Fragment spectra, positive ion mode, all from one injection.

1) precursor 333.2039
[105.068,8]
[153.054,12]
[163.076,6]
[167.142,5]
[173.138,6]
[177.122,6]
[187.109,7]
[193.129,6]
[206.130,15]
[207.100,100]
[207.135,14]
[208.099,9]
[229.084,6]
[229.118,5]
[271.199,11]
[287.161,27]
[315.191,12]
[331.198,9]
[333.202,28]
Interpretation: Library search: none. Ranked ion formulas (unconfirmed): C18H30NaO4+, score 0.30. Losses from the precursor: C2H6O to 287.161. Eluted at 5.0 min.

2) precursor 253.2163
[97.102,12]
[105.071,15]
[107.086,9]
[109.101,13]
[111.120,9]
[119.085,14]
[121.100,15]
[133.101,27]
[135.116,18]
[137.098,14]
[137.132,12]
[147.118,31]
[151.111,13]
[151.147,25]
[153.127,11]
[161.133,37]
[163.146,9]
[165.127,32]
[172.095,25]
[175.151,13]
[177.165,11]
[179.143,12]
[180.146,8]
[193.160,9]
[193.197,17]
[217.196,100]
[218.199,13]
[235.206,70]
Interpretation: Ion C16H29O2+, likely [M+H]+ of C16H28O2; structure open. Estimated probability 0.75. Eluted at 7.0 min.
Peak formulas, by exact mass: 235.206 C16H27O+ (H2O lost) | 217.196 C16H25+ (2 H2O lost) | 193.160 C13H21O+ (C3H8O lost) | 179.143 C12H19O+ (C4H10O lost) | 177.165 C13H21+ (C3H8O2 lost) | 165.127 C11H17O+ (C5H12O lost) | 153.127 C10H17O+ (C6H12O lost) | 151.147 C11H19+ (C5H10O2 lost) | 151.111 C10H15O+ (C6H14O lost) | 137.132 C10H17+ (C6H12O2 lost) | 135.116 C10H15+ (C6H14O2 lost) | 133.101 C10H13+ (C6H16O2 lost) | 119.085 C9H11+ (C7H18O2 lost) | 109.101 C8H13+ (C8H16O2 lost) | 107.086 C8H11+ (C8H18O2 lost) | 105.071 C8H9+ (C8H20O2 lost) | 97.102 C7H13+ (C9H16O2 lost)
Possible structures for C16H28O2 [M+H]+ (probability): 27% 5-[(Z)-dodec-5-enyl]oxolan-2-one, CCCCCCC=CCCCCC1CCC(=O)O1 | 4% 6-[(Z)-undec-4-enyl]oxan-2-one, CCCCCCC=CCCCC1CCCC(=O)O1 | 69% not listed

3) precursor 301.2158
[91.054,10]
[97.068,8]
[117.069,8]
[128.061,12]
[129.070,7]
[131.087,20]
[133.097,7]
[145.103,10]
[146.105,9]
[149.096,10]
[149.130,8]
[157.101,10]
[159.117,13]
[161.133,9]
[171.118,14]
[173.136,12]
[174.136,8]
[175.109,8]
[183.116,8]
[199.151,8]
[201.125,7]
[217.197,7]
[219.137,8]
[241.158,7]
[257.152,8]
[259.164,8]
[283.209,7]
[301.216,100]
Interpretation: The ion is C20H29O2+. Eluted at 5.0 min.

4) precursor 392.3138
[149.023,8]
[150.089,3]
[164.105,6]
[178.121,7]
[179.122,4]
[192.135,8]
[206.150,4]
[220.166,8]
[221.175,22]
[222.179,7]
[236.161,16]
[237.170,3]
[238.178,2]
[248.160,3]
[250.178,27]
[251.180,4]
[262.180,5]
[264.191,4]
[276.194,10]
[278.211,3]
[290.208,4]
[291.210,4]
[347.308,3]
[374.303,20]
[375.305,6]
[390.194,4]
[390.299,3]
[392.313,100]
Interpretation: Tentative composition C24H42NO3+. A better scan would help confirm this. Eluted at 7.4 min.

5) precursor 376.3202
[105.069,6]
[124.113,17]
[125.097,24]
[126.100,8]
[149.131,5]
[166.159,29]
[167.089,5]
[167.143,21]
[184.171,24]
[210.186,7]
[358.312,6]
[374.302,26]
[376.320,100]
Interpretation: Tentative composition C24H42NO2+. Estimated probability 0.80. Eluted at 7.4 min.
Peak formulas, by exact mass: 376.320 C24H42NO2+ (precursor) | 358.312 C24H40NO+ (H2O lost) | 210.186 C13H24NO+ (C11H18O lost) | 184.171 C11H22NO+ (C13H20O lost) | 167.143 C11H19O+ | 166.159 C11H20N+ | 149.131 C11H17+ | 125.097 C8H13O+ | 124.113 C8H14N+ | 105.069 C8H9+
Possible structures for C24H41NO2 [M+H]+ (probability): 10% 7-hydroxy-N-(2-phenylethyl)hexadecanamide, CCCCCCCCCC(O)CCCCCC(=O)NCCc1ccccc1 | 9% 9-hydroxy-N-(2-phenylethyl)hexadecanamide, CCCCCCCC(O)CCCCCCCC(=O)NCCc1ccccc1 | 7% CC(CCC(N)=O)C1CCC2C3CCC4CC(O)CCC4(C)C3CCC12C | 74% not listed

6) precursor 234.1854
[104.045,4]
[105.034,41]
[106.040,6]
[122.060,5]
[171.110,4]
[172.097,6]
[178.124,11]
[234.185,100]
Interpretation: Ion C15H24NO+, likely [M+H]+ of C15H23NO; structure open. Likely class: Benzene and substituted derivatives. A better scan would help confirm this. Estimated probability 0.91. Eluted at 4.5 min.
Peak formulas, by exact mass: 234.185 C15H24NO+ (precursor) | 122.060 C7H8NO+ (C8H16 lost) | 105.034 C7H5O+ (C8H19N lost)
Possible structures for C15H23NO [M+H]+ (probability): 20% N,N-dibutylbenzamide, CCCCN(CCCC)C(=O)c1ccccc1 | 80% not listed

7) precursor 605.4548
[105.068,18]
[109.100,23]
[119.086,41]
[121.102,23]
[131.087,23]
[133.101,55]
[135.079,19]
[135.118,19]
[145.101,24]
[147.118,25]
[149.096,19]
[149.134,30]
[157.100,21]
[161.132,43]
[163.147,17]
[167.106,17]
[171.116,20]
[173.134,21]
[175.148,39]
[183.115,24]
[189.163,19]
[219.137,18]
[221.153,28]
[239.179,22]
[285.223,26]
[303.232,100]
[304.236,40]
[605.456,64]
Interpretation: Tentative composition C40H61O4+. Estimated probability 0.89. Eluted at 7.4 min.
Peak formulas, by exact mass: 605.456 C40H61O4+ (precursor) | 303.232 C20H31O2+ | 239.179 C18H23+ | 221.153 C14H21O2+ | 219.137 C14H19O2+ | 189.163 C14H21+ | 175.148 C13H19+ | 173.134 C13H17+ | 171.116 C13H15+ | 167.106 C10H15O2+ | 163.147 C12H19+ | 161.132 C12H17+ | 149.096 C10H13O+ | 145.101 C11H13+ | 133.101 C10H13+ | 121.102 C9H13+ | 119.086 C9H11+ | 109.100 C8H13+

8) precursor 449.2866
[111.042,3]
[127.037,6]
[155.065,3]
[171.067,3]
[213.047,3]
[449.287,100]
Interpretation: Tentatively CC(C)(C)CC(C)(C)c1ccc(OCCOCCOCCOCCOCCO)cc1 or a related isomer (C24H42O6, [M+Na]+). A better scan would help confirm this. Estimated probability 0.50. Eluted at 5.5 min.
Peak formulas, by exact mass: 449.287 C24H42NaO6+ (precursor) | 127.037 C4H8NaO3+ | 111.042 C4H8NaO2+
Possible structures for C24H42O6 [M+Na]+ (probability): 38% CC(C)(C)CC(C)(C)c1ccc(OCCOCCOCCOCCOCCO)cc1 | 62% not listed

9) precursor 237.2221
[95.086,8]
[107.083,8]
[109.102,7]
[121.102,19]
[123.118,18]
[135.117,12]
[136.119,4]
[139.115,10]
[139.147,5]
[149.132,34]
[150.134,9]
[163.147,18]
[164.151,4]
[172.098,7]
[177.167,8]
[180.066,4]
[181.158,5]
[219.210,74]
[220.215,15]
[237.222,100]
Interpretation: The ion is C16H29O+. A better scan would help confirm this. Estimated probability 0.98. Eluted at 7.8 min.
Peak formulas, by exact mass: 237.222 C16H29O+ (precursor) | 219.210 C16H27+ (H2O lost) | 181.158 C12H21O+ (C4H8 lost) | 149.132 C11H17+ (C5H12O lost) | 139.147 C10H19+ (C6H10O lost) | 135.117 C10H15+ (C6H14O lost) | 121.102 C9H13+ (C7H16O lost) | 109.102 C8H13+ (C8H16O lost) | 95.086 C7H11+ (C9H18O lost)

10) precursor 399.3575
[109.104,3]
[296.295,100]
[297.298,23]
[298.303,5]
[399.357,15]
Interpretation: Likely pendecamaine, CCCCCCCCCCCCCCCC(=O)NCCC[N+](C)(C)CC(=O)[O-] or a close isomer (C23H46N2O3, [M+H]+). Likely class: Carboxylic acids and derivatives. Estimated probability 0.80. Eluted at 4.9 min.
Peak formulas, by exact mass: 399.357 C23H47N2O3+ (precursor) | 296.295 C19H38NO+ (C4H9NO2 lost)
Possible structures for C23H46N2O3 [M+H]+ (probability): 80% pendecamaine, CCCCCCCCCCCCCCCC(=O)NCCC[N+](C)(C)CC(=O)[O-] | 20% not listed

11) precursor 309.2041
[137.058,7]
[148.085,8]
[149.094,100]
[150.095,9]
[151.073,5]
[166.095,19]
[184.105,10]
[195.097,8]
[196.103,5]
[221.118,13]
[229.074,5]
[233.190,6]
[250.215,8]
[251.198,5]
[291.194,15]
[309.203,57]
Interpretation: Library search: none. Ranked ion formulas (unconfirmed): C16H30NaO4+, score 0.10. Losses from the precursor: H2O to 291.194. Eluted at 4.9 min.

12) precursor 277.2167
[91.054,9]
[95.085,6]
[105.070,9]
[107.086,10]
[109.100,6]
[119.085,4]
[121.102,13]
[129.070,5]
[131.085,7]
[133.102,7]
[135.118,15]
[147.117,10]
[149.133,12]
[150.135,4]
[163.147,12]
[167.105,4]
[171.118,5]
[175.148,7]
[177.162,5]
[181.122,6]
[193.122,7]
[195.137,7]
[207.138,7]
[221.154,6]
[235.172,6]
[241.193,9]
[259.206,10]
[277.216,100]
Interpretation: The ion is C18H29O2+. A better scan would help confirm this. Estimated probability 0.97. Eluted at 6.9 min.
Peak formulas, by exact mass: 277.216 C18H29O2+ (precursor) | 259.206 C18H27O+ (H2O lost) | 241.193 C18H25+ (2 H2O lost) | 221.154 C14H21O2+ (C4H8 lost) | 207.138 C13H19O2+ (C5H10 lost) | 195.137 C12H19O2+ (C6H10 lost) | 193.122 C12H17O2+ (C6H12 lost) | 181.122 C11H17O2+ (C7H12 lost) | 175.148 C13H19+ (C5H10O2 lost) | 167.105 C10H15O2+ (C8H14 lost) | 163.147 C12H19+ (C6H10O2 lost) | 149.133 C11H17+ (C7H12O2 lost) | 147.117 C11H15+ (C7H14O2 lost) | 135.118 C10H15+ (C8H14O2 lost) | 133.102 C10H13+ (C8H16O2 lost) | 131.085 C10H11+ (C8H18O2 lost) | 129.070 C10H9+ (C8H20O2 lost) | 121.102 C9H13+ (C9H16O2 lost) | 119.085 C9H11+ (C9H18O2 lost) | 107.086 C8H11+ (C10H18O2 lost) | 105.070 C8H9+ (C10H20O2 lost) | 95.085 C7H11+ (C11H18O2 lost) | 91.054 C7H7+ (C11H22O2 lost)

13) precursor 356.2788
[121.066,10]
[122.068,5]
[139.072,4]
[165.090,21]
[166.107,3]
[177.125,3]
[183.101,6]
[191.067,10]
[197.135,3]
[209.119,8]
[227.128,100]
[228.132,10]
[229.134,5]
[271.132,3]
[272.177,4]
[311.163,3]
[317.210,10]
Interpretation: Likely CC(C)(C)CC(C)(C)c1ccc(OCCOCCOCCO)cc1 (C20H34O4, [M+NH4]+). Likely class: Benzene and substituted derivatives. A better scan would help confirm this. Estimated probability 0.71. Eluted at 5.6 min.
Peak formulas, by exact mass: 227.128 C12H19O4+ (piece *c1ccc(OCCOCCOCCO)cc1) | 183.101 C10H15O3+ (C10H23NO lost) | 165.090 C10H13O2+ (C10H25NO2 lost)
Possible structures for C20H34O4 [M+NH4]+ (probability): 71% CC(C)(C)CC(C)(C)c1ccc(OCCOCCOCCO)cc1 | 29% not listed

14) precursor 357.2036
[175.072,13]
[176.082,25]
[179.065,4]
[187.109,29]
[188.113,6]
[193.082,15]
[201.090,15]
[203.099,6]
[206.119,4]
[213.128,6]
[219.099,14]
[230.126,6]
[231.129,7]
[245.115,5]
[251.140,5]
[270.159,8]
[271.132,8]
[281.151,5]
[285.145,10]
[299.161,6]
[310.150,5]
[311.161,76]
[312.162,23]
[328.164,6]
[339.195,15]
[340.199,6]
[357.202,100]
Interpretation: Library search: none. Ranked ion formulas (unconfirmed): C20H30NaO4+, score 0.14. Losses from the precursor: C2H6O to 311.161. Eluted at 5.1 min.

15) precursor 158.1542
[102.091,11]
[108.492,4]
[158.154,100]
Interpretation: Ion C9H20NO+, likely [M+H]+ of C9H19NO; structure open. A better scan would help confirm this. Estimated probability 0.88. Eluted at 3.3 min.
Peak formulas, by exact mass: 158.154 C9H20NO+ (precursor) | 102.091 C5H12NO+ (C4H8 lost)
Possible structures for C9H19NO [M+H]+ (probability): 5% N-(2-methylpropyl)pentanamide, CCCCC(=O)NCC(C)C | 3% N,N-dibutylformamide, CCCCN(C=O)CCCC | 3% 3-methyl-N-(2-methylpropyl)butanamide, CC(C)CNC(=O)CC(C)C | 89% not listed

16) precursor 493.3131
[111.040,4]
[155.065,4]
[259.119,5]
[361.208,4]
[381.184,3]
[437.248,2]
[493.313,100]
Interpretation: Tentative composition C26H46NaO7+. A better scan would help confirm this. Eluted at 5.5 min.

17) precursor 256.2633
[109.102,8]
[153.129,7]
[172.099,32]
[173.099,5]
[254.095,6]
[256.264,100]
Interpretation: Tentative composition C16H34NO+. Eluted at 7.7 min.

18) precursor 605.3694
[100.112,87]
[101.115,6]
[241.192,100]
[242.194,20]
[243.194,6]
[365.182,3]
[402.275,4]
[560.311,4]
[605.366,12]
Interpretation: Likely Belamide A, COC1=CC(=O)N(C(=O)C(Cc2ccccc2)N(C)C(=O)C(C(C)C)N(C)C(=O)C(C(C)C)N(C)C)C1Cc1ccccc1 or a close isomer (C35H48N4O5, [M+H]+). Estimated probability 0.74. Eluted at 3.3 min.
Peak formulas, by exact mass: 605.366 C35H49N4O5+ (precursor) | 560.311 C33H42N3O5+ (C2H7N lost) | 241.192 C13H25N2O2+ | 100.112 C6H14N+
Possible structures for C35H48N4O5 [M+H]+ (probability): 74% Belamide A, COC1=CC(=O)N(C(=O)C(Cc2ccccc2)N(C)C(=O)C(C(C)C)N(C)C(=O)C(C(C)C)N(C)C)C1Cc1ccccc1 | 26% not listed

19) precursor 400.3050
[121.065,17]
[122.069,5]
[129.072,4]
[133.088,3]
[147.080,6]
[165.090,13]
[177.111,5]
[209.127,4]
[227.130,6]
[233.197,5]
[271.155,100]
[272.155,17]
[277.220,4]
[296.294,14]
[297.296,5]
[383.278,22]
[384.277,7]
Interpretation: [M+NH4]+ of C22H38O5; best candidate, uncertain: Triton X-45(n=4), CC(C)(C)CC(C)(C)c1ccc(OCCOCCOCCOCCO)cc1. Likely class: Benzene and substituted derivatives. Estimated probability 0.65. Eluted at 5.6 min.
Peak formulas, by exact mass: 383.278 C22H39O5+ (NH3 lost) | 296.294 C19H38NO+ (C3H4O4 lost) | 271.155 C14H23O5+ (C8H19N lost) | 165.090 C10H13O2+ | 147.080 C10H11O+ | 121.065 C8H9O+
Possible structures for C22H38O5 [M+NH4]+ (probability): 65% Triton X-45(n=4), CC(C)(C)CC(C)(C)c1ccc(OCCOCCOCCOCCO)cc1 | 3% CCCCCC(C)(C)c1ccc(OCCOCCOCCOCCO)cc1 | 32% not listed

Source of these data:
Sample origin: Cyanobacteria
MS platform: maXis
Study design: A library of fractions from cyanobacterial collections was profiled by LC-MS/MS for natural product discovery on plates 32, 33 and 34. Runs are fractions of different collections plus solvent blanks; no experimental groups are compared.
Title: Cyanobacteria Plate 32 33 34
Keywords: cyanobacterial extracts
